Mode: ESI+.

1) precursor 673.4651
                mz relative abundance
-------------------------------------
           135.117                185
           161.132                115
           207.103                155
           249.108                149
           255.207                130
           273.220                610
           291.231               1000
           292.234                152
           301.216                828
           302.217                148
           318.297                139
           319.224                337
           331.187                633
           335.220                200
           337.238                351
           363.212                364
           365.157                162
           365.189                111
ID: Composition C40H65O8+; not identified further. A better scan would help confirm this. Elutes at 5.5 min.

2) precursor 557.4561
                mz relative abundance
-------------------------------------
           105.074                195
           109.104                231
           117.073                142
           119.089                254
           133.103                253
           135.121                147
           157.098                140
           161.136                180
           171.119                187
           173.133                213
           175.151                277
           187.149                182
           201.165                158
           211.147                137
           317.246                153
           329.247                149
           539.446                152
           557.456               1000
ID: Ion formula probably C36H61O4+. Elutes at 6.1 min.

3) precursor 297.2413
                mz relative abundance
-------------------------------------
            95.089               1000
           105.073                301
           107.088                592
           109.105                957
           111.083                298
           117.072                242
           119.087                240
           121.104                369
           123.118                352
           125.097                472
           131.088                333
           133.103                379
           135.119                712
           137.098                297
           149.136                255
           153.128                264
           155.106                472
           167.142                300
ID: Composition C18H33O3+; not identified further. Much of the strong signal is not assigned to this ion. Elutes at 6.4 min.

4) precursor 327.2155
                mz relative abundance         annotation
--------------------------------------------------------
            97.070                247
           105.074                509
           107.053                510
           107.087                283
           111.082                272          C7H11O+
           119.089                375
           131.086                299          C10H11+
           133.103                251          C10H13+
           139.112               1000          C9H15O+
           147.119                985          C11H15+
           153.128                505         C10H17O+
           163.112                351         C11H15O+
           165.128                356         C11H17O+
           175.110                232
           179.107                221        C11H15O2+
           191.146                374
           193.123                235        C12H17O2+
           249.149                261        C15H21O3+
ID: Ion C18H31O5+, likely [M+H]+ of C18H30O5; structure open. Elutes at 5.4 min.

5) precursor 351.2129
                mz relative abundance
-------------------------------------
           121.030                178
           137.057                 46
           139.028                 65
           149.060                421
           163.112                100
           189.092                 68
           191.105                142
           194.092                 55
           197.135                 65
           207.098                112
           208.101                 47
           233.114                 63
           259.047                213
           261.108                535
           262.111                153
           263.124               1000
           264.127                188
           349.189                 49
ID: Ion formula probably C18H32NaO5+. A better scan would help confirm this. Elutes at 5.4 min.

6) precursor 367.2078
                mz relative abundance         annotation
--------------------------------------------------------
           107.016                 37
           109.104                 32
           137.102                 33
           166.096                 29
           178.090                 27
           179.102                 28
           189.089                 50      C10H14NaO2+
           191.105                 65      C10H16NaO2+
           195.099               1000       C9H16NaO3+
           196.102                129
           221.115                214      C11H18NaO3+
           222.113                 45
           229.137                 28
           247.083                 50
           251.124                 46
           277.150                 50
           277.227                 37
           279.124                 76
ID: Ion formula probably C18H32NaO6+. Elutes at 5.9 min.

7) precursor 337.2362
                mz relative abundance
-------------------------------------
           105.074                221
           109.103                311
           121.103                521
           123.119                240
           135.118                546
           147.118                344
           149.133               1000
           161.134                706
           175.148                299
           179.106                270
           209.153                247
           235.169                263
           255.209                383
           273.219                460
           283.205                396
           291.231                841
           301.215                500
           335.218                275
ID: Ion C20H33O4+, likely [M+H]+ of C20H32O4; structure open. Elutes at 5.5 min.

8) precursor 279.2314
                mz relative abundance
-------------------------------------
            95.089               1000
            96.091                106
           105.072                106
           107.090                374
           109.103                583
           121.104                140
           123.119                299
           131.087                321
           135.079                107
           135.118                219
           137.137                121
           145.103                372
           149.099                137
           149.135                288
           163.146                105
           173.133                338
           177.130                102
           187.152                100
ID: Composition C18H31O2+; not identified further. A better scan would help confirm this. Much of the strong signal is not assigned to this ion. Elutes at 6.0 min.

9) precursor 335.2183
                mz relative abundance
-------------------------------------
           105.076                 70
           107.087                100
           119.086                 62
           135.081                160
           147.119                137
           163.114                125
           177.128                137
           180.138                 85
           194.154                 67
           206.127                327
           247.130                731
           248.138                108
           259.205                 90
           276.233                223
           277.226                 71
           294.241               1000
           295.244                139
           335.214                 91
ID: Composition C18H32NaO4+; not identified further. Much of the strong signal is not assigned to this ion. Elutes at 6.1 min.

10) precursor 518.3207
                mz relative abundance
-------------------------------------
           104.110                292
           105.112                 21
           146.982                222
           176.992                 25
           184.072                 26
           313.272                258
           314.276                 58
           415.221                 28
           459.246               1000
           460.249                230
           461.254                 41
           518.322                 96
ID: Composition C24H50NNaO7P+; not identified further. A better scan would help confirm this. Elutes at 6.0 min.

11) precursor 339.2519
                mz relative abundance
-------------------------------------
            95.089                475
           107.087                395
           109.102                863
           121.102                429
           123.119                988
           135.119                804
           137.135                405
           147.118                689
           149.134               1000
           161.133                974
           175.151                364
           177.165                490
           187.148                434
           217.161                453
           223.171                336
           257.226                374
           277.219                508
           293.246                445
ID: Composition C20H35O4+; not identified further. A better scan would help confirm this. Elutes at 5.7 min.

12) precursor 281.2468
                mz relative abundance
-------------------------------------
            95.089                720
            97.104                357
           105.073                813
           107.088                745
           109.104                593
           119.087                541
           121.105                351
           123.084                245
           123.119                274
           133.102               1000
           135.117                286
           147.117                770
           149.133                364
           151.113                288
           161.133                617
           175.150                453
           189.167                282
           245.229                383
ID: Composition C18H33O2+; not identified further. A better scan would help confirm this. Much of the strong signal is not assigned to this ion. Elutes at 6.4 min.

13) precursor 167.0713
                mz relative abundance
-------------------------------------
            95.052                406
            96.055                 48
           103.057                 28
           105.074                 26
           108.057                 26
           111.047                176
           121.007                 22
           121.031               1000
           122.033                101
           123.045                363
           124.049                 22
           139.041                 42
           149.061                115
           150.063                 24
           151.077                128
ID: Losses from the precursor: H2O to 149.061, C2H6O to 121.031. Small ions: 151.077 C9H11O2+, 123.045 C7H7O2+. Elutes at 5.4 min.

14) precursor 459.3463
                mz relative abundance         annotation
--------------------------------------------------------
           145.102                263          C11H13+
           149.137                148
           157.103                168          C12H13+
           159.118                270          C12H15+
           161.131                149
           163.115                155
           173.128                161
           175.114                166         C12H15O+
           183.116                152
           287.198                142
           381.318                143         C27H41O+
           383.292                176
           399.327               1000        C27H43O2+
           400.329                394
           401.304                979        C26H41O3+
           402.304                208
           441.335                177
           459.350                170 C29H47O4+ precursor
ID: Ion formula probably C29H47O4+. A better scan would help confirm this. Elutes at 5.6 min.
Structure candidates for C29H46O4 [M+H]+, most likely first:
- CC(=O)OC1CCC2(C)C3CCC4(C)C(C(C)CCCC(C)C)CCC4C3C3C(=O)OC32C1 (11%)
- CC(=O)OC1CCC2(C)C3CCC4(C)C(C(C)CCCC(C)C)CCC4C3C(=O)C3OC32C1 (3%)
- something else (86%)

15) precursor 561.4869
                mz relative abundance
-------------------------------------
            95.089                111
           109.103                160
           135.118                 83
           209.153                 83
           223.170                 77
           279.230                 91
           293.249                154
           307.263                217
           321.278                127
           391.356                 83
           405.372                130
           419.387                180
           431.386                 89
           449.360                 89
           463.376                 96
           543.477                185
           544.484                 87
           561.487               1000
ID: Composition C36H65O4+; not identified further. A better scan would help confirm this. Elutes at 6.3 min.

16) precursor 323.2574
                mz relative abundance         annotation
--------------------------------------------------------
            95.090                199
           107.087                200           C8H11+
           109.103                376
           121.103                396
           123.121                217
           135.117                609          C10H15+
           136.124                190
           137.133                234          C10H17+
           149.134                888          C11H17+
           150.136                251
           163.150                581
           175.149                323          C13H19+
           177.164                375          C13H21+
           189.164                266          C14H21+
           191.178                171
           201.168                182
           277.252               1000         C19H33O+
           287.238                441         C20H31O+
ID: Likely Imbricatolic Acid, C=C1CCC2C(C)(C(=O)O)CCCC2(C)C1CCC(C)CCO (C20H34O3, [M+H]+). Elutes at 5.8 min.
Structure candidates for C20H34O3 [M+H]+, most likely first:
- Imbricatolic Acid, C=C1CCC2C(C)(C(=O)O)CCCC2(C)C1CCC(C)CCO (78%)
- CC1=CCC2C(C)(C)CCCC2(C(=O)O)C1CCC(C)CCO (4%)
- something else (18%)

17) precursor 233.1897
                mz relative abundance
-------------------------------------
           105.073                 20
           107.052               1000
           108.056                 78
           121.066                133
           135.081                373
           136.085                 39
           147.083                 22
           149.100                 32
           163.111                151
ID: Ion formula probably C16H25O+. A better scan would help confirm this. Much of the strong signal is not assigned to this ion. Elutes at 6.3 min.

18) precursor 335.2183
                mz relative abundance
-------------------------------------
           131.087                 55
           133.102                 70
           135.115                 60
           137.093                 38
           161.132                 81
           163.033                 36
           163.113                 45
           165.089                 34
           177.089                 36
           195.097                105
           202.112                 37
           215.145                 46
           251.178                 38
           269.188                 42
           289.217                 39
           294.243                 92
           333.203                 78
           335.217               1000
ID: Small ions: 133.102 C10H13+. Elutes at 5.4 min.

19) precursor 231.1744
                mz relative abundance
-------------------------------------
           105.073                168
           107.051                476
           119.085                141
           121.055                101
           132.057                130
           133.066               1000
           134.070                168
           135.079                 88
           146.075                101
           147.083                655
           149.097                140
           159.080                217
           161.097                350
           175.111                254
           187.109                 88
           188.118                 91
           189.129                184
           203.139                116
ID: Ion formula probably C16H23O+. Elutes at 6.2 min.

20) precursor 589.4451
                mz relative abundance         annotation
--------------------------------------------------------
            95.091                146
           119.088                162
           121.102                268           C9H13+
           125.098                195          C8H13O+
           133.103                254          C10H13+
           135.118                179          C10H15+
           147.117                200          C11H15+
           149.135                265
           151.112                532         C10H15O+
           161.133                199          C12H17+
           179.143                693         C12H19O+
           189.111                174
           241.196                206          C18H25+
           259.207                208         C18H27O+
           277.216               1000
           278.217                269
           295.227                252        C18H31O3+
           317.204                258
ID: Composition C36H61O6+; not identified further. Elutes at 6.2 min.

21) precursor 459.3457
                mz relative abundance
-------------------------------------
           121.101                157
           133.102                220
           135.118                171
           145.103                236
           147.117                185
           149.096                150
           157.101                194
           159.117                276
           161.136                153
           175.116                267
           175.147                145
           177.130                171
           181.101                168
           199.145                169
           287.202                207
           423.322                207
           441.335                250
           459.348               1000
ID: Composition C29H47O4+; not identified further. Elutes at 6.4 min.

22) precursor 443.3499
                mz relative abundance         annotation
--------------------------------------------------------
           109.103                206
           133.103                313          C10H13+
           135.117                257          C10H15+
           145.103                211          C11H13+
           147.118                266          C11H15+
           157.103                209          C12H13+
           159.117                247          C12H15+
           173.097                227         C12H13O+
           175.113                533         C12H15O+
           191.107                481        C12H15O2+
           269.190                268         C19H25O+
           285.184                418        C19H25O2+
           287.199                590
           381.313                329
           399.325               1000
           400.330                272
           425.339                304
           443.349                489 C29H47O3+ precursor
ID: Composition C29H47O3+; not identified further. Elutes at 5.7 min.

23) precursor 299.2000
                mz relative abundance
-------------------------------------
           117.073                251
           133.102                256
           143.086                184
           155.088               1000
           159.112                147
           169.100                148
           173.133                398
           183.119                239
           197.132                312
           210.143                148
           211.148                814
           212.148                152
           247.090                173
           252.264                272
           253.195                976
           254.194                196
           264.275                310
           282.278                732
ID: Composition C20H27O2+; not identified further. Elutes at 5.7 min.

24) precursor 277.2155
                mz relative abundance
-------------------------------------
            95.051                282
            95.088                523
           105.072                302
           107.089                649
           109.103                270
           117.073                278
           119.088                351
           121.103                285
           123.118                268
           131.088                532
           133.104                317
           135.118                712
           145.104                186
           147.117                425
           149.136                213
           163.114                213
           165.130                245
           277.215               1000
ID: Small ions: 147.117 C11H15+, 135.118 C10H15+, 123.118 C9H15+, 109.103 C8H13+. Elutes at 6.3 min.

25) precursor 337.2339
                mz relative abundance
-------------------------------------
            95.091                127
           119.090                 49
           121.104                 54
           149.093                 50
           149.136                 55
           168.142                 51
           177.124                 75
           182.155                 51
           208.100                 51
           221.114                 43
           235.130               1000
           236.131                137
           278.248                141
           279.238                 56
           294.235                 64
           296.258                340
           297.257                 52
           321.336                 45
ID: Ion formula probably C18H34NaO4+. A better scan would help confirm this. Elutes at 6.4 min.

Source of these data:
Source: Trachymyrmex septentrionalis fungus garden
Instrument: maXis
Sample metadata: treatment: untreated (dry); time: day 2; extract: dichloromethane:methanol 2:1; material: fungus garden
Title: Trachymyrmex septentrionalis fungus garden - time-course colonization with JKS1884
